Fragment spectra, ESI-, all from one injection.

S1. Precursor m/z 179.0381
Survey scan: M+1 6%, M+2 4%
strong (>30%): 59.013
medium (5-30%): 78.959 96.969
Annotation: Formula candidates: C6H11O4S- 0.84. Top candidate: [M-H]- of C6H12O4S. Small ions: 59.013 C2H3O2-. Observed at 466 s. Energy setting: 35.

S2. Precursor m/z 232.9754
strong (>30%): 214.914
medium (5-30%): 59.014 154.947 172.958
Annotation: Likely inorganic or metal-containing ion. This scan alone may not settle the call. The spectrum may be mixed. Observed at 469 s. Energy setting: 35.

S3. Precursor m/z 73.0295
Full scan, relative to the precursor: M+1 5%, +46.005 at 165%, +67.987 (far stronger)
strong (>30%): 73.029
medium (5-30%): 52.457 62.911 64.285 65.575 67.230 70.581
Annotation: Composition C3H5O2-; not identified further. This scan alone may not settle the call. Observed at 465 s. Energy setting: 35.

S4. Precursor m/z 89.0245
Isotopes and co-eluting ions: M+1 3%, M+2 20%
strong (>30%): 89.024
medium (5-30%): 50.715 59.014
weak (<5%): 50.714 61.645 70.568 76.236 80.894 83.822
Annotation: Composition C3H5O3-; not identified further. This scan alone may not settle the call. Observed at 476 s. Energy setting: 35.

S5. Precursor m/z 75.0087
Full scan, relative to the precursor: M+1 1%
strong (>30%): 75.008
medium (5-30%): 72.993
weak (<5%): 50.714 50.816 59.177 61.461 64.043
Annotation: Composition C2H3O3-; not identified further. This scan alone may not settle the call. Observed at 466 s. Energy setting: 35.

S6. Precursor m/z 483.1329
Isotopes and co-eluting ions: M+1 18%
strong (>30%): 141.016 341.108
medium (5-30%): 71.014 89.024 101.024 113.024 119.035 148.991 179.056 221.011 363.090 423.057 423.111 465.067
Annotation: Neutral losses: C2H4O2 to 423.111. Small ions: 119.035 C4H7O4-, 113.024 C5H5O3-, 101.024 C4H5O3-, 89.024 C3H5O3-, 71.014 C3H3O2-. Observed at 475 s. Energy setting: 35.

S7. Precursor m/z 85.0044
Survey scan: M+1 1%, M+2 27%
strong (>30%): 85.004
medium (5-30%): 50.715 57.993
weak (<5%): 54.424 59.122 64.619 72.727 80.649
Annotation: Composition C2HN2O2-; not identified further. This scan alone may not settle the call. Observed at 460 s. Energy setting: 35.

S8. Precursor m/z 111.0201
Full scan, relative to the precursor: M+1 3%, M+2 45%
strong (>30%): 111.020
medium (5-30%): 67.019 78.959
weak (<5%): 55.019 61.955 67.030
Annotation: C4H3N2O2-; most likely C4H4N2O2 as [M-H]-. No structure assigned. Observed at 476 s. Energy setting: 35.

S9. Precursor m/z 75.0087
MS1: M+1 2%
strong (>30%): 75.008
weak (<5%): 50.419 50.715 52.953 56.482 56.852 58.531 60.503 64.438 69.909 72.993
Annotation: C2H3O3-; most likely C2H4O3 as [M-H]-. No structure assigned. Observed at 462 s. Energy setting: 35.

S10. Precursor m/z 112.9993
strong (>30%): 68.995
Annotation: Composition C3HN2O3-; not identified further. Some main peaks are unassigned, so the spectrum may be mixed. The spectrum may be mixed. Observed at 475 s. Energy setting: 35.

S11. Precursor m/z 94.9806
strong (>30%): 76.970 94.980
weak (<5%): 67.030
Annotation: Likely inorganic or metal-containing ion. Observed at 467 s. Energy setting: 35.

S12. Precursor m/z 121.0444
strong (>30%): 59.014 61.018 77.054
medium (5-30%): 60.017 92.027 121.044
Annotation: Neutral losses: CO2 to 77.054. Observed at 470 s. Energy setting: 35.

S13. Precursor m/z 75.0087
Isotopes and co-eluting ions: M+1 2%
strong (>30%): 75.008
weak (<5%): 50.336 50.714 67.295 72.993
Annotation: Composition C2H3O3-; not identified further. This scan alone may not settle the call. Observed at 471 s. Energy setting: 35.

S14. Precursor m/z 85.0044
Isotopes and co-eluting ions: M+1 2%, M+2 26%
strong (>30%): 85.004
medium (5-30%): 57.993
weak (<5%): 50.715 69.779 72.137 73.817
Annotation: Composition C2HN2O2-; not identified further. This scan alone may not settle the call. Observed at 469 s. Energy setting: 35.

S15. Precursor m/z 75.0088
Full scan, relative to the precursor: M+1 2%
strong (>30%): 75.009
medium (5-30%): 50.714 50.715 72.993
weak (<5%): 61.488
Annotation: Composition C2H3O3-; not identified further. This scan alone may not settle the call. Observed at 475 s. Energy setting: 35.

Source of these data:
Sample origin: Homo sapiens
Instrument: Thermo Orbitrap Fusion Lumos Tribrid
Preparation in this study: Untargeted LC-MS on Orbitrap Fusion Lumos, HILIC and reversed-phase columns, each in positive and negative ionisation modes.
Clinical group: leukemia
Method: HILIC negative mode
Material: pre-infusion CD19 CAR-T cells
This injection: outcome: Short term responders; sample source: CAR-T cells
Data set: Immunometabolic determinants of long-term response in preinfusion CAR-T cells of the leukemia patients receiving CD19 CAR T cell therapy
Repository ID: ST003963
